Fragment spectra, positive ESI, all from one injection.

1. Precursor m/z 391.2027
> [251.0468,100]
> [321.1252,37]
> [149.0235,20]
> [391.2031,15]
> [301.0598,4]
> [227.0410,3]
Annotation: Ion C22H32O4P+, likely [M+H]+ of C22H31O4P; structure open. Class: Organic phosphoric acids and derivatives. Estimated probability 0.98. It comes off at 10.5 min.
Candidates for C22H31O4P [M+H]+, with the chance of each: 0.11 bis[4-(2-methylbutan-2-yl)phenyl] hydrogen phosphate, CCC(C)(C)c1ccc(OP(=O)(O)Oc2ccc(C(C)(C)CC)cc2)cc1; 0.89 none of these
Peak assignments: 391.2031 precursor; 251.0468 C12H12O4P+

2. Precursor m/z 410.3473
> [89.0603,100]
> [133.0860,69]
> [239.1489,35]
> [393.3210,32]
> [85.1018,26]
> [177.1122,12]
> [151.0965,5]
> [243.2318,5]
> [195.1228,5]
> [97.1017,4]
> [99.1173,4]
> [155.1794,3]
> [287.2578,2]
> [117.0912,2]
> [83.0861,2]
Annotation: Tentatively 2-[2-[2-[2-(2-undecoxyethoxy)ethoxy]ethoxy]ethoxy]ethanol, CCCCCCCCCCCOCCOCCOCCOCCOCCO or a related isomer (C21H44O6, [M+NH4]+). Estimated probability 0.66. It comes off at 10.5 min.
Candidates for C21H44O6 [M+NH4]+, with the chance of each: 0.66 2-[2-[2-[2-(2-undecoxyethoxy)ethoxy]ethoxy]ethoxy]ethanol, CCCCCCCCCCCOCCOCCOCCOCCOCCO; 0.05 CC(C)CCCCCCCCOCCOCCOCCOCCOCCO; 0.29 none of these
Peak assignments: 239.1489 C10H23O6+; 195.1228 C8H19O5+; 151.0965 C6H15O4+; 97.1017 C7H13+; 85.1018 C6H13+

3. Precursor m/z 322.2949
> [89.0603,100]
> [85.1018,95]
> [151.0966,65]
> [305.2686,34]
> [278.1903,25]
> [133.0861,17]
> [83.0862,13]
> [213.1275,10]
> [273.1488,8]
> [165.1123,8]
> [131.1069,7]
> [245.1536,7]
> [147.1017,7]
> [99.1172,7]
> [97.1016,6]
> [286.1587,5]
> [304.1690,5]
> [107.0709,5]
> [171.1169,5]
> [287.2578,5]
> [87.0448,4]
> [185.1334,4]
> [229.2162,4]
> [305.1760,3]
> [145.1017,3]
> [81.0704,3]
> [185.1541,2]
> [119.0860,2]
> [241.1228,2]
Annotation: Tentatively 2-[2-(2-undecoxyethoxy)ethoxy]ethanol, CCCCCCCCCCCOCCOCCOCCO or a related isomer (C17H36O4, [M+NH4]+). Class: Organooxygen compounds. Estimated probability 0.65. It comes off at 10.4 min.
Candidates for C17H36O4 [M+NH4]+, with the chance of each: 0.65 2-[2-(2-undecoxyethoxy)ethoxy]ethanol, CCCCCCCCCCCOCCOCCOCCO; 0.07 2-[2-[2-(9-methyldecoxy)ethoxy]ethoxy]ethanol, CC(C)CCCCCCCCOCCOCCOCCO; 0.28 none of these
Peak assignments: 165.1123 C7H17O4+; 151.0966 C6H15O4+; 147.1017 C7H15O3+; 131.1069 C7H15O2+; 107.0709 C4H11O3+; 99.1172 C7H15+; 97.1016 C7H13+; 87.0448 C4H7O2+; 85.1018 C6H13+; 83.0862 C6H11+

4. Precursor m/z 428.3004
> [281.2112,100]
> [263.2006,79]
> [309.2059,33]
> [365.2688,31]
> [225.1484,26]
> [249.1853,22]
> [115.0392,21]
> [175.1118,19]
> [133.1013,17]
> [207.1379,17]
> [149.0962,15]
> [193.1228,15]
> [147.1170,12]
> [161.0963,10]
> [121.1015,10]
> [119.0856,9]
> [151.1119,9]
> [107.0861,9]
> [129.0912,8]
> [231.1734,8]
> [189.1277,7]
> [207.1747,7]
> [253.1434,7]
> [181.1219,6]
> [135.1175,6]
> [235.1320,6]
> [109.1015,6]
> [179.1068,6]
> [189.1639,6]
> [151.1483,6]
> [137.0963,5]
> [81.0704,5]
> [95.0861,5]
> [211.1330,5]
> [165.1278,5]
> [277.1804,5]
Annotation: Ion C23H42NO6+, likely [M+NH4]+ of C23H38O6; structure open. It comes off at 10.6 min.

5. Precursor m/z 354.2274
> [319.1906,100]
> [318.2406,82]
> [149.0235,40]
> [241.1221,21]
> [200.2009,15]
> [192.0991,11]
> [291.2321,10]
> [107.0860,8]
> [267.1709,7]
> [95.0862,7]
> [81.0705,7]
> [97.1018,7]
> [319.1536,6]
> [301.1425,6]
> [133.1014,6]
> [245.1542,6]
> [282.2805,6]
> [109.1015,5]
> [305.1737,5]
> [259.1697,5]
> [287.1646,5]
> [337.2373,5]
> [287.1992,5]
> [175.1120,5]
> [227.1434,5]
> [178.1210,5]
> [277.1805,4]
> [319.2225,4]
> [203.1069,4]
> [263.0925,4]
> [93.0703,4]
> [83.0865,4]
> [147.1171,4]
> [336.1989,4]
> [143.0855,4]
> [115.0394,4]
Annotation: Tentative composition C19H32NO5+. The call may need more than this one scan. Estimated probability 0.57. It comes off at 10.5 min.
Peak assignments: 319.1906 C19H27O4+; 287.1646 C18H23O3+; 277.1805 C17H25O3+; 259.1697 C17H23O2+; 245.1542 C16H21O2+; 227.1434 C16H19O+; 200.2009 C12H26NO+; 175.1120 C12H15O+; 149.0235 C8H5O3+; 133.1014 C10H13+; 109.1015 C8H13+; 107.0860 C8H11+; 97.1018 C7H13+; 95.0862 C7H11+; 81.0705 C6H9+

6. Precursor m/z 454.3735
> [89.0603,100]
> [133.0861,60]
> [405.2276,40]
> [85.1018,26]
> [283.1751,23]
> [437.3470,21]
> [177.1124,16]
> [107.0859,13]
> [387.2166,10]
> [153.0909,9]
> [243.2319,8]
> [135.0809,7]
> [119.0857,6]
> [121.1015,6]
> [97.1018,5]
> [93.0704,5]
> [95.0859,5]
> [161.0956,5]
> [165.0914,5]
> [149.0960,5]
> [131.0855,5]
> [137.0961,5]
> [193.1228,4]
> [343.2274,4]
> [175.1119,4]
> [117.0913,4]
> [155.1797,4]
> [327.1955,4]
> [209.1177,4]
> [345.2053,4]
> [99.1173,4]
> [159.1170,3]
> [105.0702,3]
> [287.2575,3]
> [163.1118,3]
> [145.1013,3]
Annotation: Tentatively CCCCCCCCCCCOCCOCCOCCOCCOCCOCCO or a related isomer (C23H48O7, [M+NH4]+). Estimated probability 0.62. It comes off at 10.5 min.
Candidates for C23H48O7 [M+NH4]+, with the chance of each: 0.62 CCCCCCCCCCCOCCOCCOCCOCCOCCOCCO; 0.38 none of these
Peak assignments: 243.2319 C15H31O2+; 193.1228 C12H17O2+; 177.1124 C8H17O4+; 175.1119 C12H15O+; 165.0914 C10H13O2+; 153.0909 C9H13O2+; 149.0960 C10H13O+; 137.0961 C9H13O+; 135.0809 C9H11O+; 133.0861 C6H13O3+; 131.0855 C10H11+; 121.1015 C9H13+; 119.0857 C9H11+; 117.0913 C6H13O2+; 107.0859 C8H11+; 97.1018 C7H13+; 95.0859 C7H11+; 93.0704 C7H9+; 89.0603 C4H9O2+; 85.1018 C6H13+

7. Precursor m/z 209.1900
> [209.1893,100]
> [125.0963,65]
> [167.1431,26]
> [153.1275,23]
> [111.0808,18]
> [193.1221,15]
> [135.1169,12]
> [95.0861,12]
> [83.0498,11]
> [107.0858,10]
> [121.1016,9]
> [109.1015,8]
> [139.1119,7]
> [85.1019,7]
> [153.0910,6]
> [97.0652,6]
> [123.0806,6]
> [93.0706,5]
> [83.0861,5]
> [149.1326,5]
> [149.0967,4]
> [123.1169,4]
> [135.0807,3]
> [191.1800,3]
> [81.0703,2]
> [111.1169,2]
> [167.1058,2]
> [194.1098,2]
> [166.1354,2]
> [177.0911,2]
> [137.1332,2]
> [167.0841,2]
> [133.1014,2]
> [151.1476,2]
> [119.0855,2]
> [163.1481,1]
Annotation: Ion C14H25O+, likely [M+H]+ of C14H24O; structure open. Estimated probability 0.80. It comes off at 10.4 min.
Peak assignments: 209.1893 precursor; 191.1800 C14H23+; 167.1431 C11H19O+; 153.1275 C10H17O+; 149.1326 C11H17+; 139.1119 C9H15O+; 135.1169 C10H15+; 125.0963 C8H13O+; 123.1169 C9H15+; 123.0806 C8H11O+; 121.1016 C9H13+; 111.0808 C7H11O+; 109.1015 C8H13+; 107.0858 C8H11+; 97.0652 C6H9O+; 95.0861 C7H11+; 93.0706 C7H9+; 85.1019 C6H13+; 83.0861 C6H11+; 83.0498 C5H7O+

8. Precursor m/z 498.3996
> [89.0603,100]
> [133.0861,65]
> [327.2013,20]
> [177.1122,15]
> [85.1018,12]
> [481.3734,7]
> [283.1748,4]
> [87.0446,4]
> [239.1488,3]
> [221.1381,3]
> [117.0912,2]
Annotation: Tentatively CCCCCCCCCCCOCCOCCOCCOCCOCCOCCOCCO or a related isomer (C25H52O8, [M+NH4]+). Estimated probability 0.55. It comes off at 10.6 min.
Candidates for C25H52O8 [M+NH4]+, with the chance of each: 0.55 CCCCCCCCCCCOCCOCCOCCOCCOCCOCCOCCO; 0.45 none of these
Peak assignments: 177.1122 C8H17O4+; 133.0861 C6H13O3+; 89.0603 C4H9O2+; 87.0446 C4H7O2+; 85.1018 C6H13+

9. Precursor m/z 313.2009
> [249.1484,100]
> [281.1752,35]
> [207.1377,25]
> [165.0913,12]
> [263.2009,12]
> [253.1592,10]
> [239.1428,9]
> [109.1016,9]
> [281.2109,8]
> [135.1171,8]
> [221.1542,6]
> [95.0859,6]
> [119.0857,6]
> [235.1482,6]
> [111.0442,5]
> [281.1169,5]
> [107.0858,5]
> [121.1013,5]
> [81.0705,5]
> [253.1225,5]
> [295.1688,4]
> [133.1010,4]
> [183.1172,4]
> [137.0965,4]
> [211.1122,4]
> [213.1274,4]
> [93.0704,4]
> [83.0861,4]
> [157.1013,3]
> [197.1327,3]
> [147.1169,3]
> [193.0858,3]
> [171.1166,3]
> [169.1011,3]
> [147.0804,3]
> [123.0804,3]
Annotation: Ion C17H29O5+, likely [M+H]+ of C17H28O5; structure open. It comes off at 10.4 min.

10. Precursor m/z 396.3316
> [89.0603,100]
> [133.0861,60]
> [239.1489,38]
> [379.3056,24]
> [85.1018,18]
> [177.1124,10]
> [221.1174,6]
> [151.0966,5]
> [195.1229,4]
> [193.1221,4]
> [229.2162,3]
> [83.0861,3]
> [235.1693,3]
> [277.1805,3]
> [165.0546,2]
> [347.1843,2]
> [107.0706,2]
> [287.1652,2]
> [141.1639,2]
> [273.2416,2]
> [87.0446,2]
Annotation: Tentatively 2-[2-[2-[2-(2-decoxyethoxy)ethoxy]ethoxy]ethoxy]ethanol, CCCCCCCCCCOCCOCCOCCOCCOCCO or a related isomer (C20H42O6, [M+NH4]+). Estimated probability 0.50. It comes off at 10.4 min.
Candidates for C20H42O6 [M+NH4]+, with the chance of each: 0.50 2-[2-[2-[2-(2-decoxyethoxy)ethoxy]ethoxy]ethoxy]ethanol, CCCCCCCCCCOCCOCCOCCOCCOCCO; 0.06 CCCCC(C)CCCCOCCOCCOCCOCCOCCO; 0.05 CCCCCCC(C)CCOCCOCCOCCOCCOCCO; 0.04 CC(C)CCCCCCCOCCOCCOCCOCCOCCO; 0.04 CCCCCC(C)CCCOCCOCCOCCOCCOCCO; 0.31 none of these
Peak assignments: 239.1489 C10H23O6+; 195.1229 C8H19O5+; 193.1221 C12H17O2+; 177.1124 C8H17O4+; 151.0966 C6H15O4+; 133.0861 C6H13O3+; 89.0603 C4H9O2+; 85.1018 C6H13+

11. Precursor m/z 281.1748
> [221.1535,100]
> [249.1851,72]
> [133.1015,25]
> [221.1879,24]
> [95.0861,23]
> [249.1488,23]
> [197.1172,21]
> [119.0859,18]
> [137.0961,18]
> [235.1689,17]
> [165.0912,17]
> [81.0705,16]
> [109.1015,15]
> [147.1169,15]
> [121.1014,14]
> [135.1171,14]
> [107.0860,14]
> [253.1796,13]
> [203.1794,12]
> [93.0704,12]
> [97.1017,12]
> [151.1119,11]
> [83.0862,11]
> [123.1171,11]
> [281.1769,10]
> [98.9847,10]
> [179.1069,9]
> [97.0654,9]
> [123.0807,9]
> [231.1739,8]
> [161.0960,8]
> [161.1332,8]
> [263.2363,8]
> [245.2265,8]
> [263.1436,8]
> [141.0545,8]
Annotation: Ion C16H25O4+, likely [M+H]+ of C16H24O4; structure open. Estimated probability 0.87. It comes off at 10.4 min.
Peak assignments: 281.1769 precursor; 249.1488 C15H21O3+; 221.1535 C14H21O2+; 203.1794 C15H23+; 197.1172 C11H17O3+; 179.1069 C11H15O2+; 165.0912 C10H13O2+; 161.1332 C12H17+; 161.0960 C11H13O+; 151.1119 C10H15O+; 147.1169 C11H15+; 141.0545 C7H9O3+; 137.0961 C9H13O+; 135.1171 C10H15+; 133.1015 C10H13+; 123.1171 C9H15+; 123.0807 C8H11O+; 121.1014 C9H13+; 119.0859 C9H11+; 109.1015 C8H13+; 107.0860 C8H11+; 97.1017 C7H13+; 97.0654 C6H9O+; 95.0861 C7H11+; 93.0704 C7H9+; 83.0862 C6H11+; 81.0705 C6H9+

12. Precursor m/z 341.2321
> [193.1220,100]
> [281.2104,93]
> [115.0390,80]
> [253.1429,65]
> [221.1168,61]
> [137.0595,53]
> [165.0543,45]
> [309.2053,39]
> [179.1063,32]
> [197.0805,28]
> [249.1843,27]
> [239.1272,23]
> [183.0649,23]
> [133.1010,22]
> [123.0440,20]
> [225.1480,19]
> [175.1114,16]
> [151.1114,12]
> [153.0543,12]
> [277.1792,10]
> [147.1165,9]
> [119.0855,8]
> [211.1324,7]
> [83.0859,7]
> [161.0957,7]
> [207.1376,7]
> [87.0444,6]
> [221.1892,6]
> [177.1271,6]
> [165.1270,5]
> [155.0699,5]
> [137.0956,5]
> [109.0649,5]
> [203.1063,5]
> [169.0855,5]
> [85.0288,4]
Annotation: Tentative composition C19H33O5+. This scan alone may not settle the call. It comes off at 10.6 min.

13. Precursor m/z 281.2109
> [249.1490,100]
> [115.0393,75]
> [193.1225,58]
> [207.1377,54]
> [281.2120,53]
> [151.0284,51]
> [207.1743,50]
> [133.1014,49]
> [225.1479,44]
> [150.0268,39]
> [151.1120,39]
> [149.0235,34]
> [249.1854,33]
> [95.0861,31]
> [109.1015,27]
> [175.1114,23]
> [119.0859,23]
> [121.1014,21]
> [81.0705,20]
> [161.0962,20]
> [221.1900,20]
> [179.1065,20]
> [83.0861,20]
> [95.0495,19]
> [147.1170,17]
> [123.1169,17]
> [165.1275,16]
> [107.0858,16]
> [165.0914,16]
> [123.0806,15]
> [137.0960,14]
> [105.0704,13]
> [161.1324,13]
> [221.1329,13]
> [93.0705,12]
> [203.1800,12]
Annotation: The ion is C17H29O3+. Estimated probability 1.00. It comes off at 10.6 min.
Peak assignments: 281.2120 precursor; 249.1854 C16H25O2+; 221.1900 C15H25O+; 207.1743 C14H23O+; 203.1800 C15H23+; 193.1225 C12H17O2+; 179.1065 C11H15O2+; 165.1275 C11H17O+; 165.0914 C10H13O2+; 161.1324 C12H17+; 151.1120 C10H15O+; 147.1170 C11H15+; 137.0960 C9H13O+; 133.1014 C10H13+; 123.1169 C9H15+; 123.0806 C8H11O+; 121.1014 C9H13+; 119.0859 C9H11+; 115.0393 C5H7O3+; 109.1015 C8H13+; 107.0858 C8H11+; 105.0704 C8H9+; 95.0861 C7H11+; 95.0495 C6H7O+; 93.0705 C7H9+; 83.0861 C6H11+; 81.0705 C6H9+

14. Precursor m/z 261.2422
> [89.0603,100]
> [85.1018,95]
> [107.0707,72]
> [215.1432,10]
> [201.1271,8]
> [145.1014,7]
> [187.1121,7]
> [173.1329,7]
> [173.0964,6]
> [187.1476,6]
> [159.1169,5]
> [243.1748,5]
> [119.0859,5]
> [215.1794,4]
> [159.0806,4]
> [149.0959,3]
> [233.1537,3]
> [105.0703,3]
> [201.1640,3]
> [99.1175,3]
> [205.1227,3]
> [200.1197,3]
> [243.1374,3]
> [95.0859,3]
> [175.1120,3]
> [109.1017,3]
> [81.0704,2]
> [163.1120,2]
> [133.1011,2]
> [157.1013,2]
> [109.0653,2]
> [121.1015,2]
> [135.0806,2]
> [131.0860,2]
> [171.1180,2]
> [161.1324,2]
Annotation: Tentatively 2-(2-undecoxyethoxy)ethanol, CCCCCCCCCCCOCCOCCO or a related isomer (C15H32O3, [M+H]+). Estimated probability 0.50. It comes off at 10.5 min.
Candidates for C15H32O3 [M+H]+, with the chance of each: 0.24 2-(2-undecoxyethoxy)ethanol, CCCCCCCCCCCOCCOCCO; 0.76 none of these
Peak assignments: 107.0707 C4H11O3+; 85.1018 C6H13+

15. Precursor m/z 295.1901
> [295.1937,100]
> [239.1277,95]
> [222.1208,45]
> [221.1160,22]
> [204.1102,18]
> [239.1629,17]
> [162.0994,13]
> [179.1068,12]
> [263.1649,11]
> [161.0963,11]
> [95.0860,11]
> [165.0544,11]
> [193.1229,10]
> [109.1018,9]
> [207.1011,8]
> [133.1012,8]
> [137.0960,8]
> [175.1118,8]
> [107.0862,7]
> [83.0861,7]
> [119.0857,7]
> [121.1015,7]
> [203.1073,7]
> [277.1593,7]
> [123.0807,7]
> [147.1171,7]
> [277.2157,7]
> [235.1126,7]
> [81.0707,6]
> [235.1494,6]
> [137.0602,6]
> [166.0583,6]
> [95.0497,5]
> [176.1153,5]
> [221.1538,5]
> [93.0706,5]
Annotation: Precursor loses CH4O to 263.1649, C4H8 to 239.1277. Small ions: 161.0963 C11H13O+, 147.1171 C11H15+, 137.0602 C8H9O2+, 133.1012 C10H13+, 123.0807 C8H11O+, 121.1015 C9H13+, 119.0857 C9H11+, 109.1018 C8H13+, 107.0862 C8H11+, 95.0860 C7H11+, 95.0497 C6H7O+, 93.0706 C7H9+, 83.0861 C6H11+, 81.0707 C6H9+. It comes off at 10.5 min.

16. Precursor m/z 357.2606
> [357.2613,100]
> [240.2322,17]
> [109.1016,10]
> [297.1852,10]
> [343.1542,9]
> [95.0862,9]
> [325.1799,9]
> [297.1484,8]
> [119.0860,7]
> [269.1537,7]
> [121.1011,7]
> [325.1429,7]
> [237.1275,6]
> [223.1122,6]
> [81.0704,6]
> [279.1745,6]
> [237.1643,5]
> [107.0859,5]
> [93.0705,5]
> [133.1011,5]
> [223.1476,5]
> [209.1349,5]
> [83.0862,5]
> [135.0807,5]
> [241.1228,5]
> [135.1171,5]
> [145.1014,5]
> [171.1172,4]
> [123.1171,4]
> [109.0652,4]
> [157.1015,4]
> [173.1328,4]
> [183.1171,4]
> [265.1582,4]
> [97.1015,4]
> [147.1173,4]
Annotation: The ion is C18H38NaO5+. Another ion of the same compound would help confirm this. It comes off at 10.4 min.

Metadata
Source given for the study: environmental samples
MS platform: Q Exactive
Preparation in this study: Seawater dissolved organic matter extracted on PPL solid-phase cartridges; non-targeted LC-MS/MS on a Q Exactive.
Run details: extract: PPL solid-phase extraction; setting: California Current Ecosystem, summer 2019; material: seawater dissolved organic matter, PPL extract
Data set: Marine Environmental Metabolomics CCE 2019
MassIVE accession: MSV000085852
